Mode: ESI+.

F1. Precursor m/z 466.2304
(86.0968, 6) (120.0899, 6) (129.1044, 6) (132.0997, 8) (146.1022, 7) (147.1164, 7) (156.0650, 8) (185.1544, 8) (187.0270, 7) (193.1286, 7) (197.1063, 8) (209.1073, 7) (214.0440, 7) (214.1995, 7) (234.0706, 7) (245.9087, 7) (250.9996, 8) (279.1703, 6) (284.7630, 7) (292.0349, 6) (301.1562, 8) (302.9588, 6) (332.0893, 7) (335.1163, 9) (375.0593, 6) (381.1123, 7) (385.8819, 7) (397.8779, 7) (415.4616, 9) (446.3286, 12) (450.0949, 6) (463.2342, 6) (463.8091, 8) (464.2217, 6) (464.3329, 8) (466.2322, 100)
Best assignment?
Best ion formula, uncertain: C24H33N3NaO5+. This ion alone may not settle the call. RT = 3.4 min

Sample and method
Sample origin: Homo sapiens
Instrument: maXis 4G
Preparation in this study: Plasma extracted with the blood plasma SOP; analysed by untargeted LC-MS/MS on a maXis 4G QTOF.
Clinical group: healthy
Material: blood plasma
Project: Nobel twin study blood plasma
MassIVE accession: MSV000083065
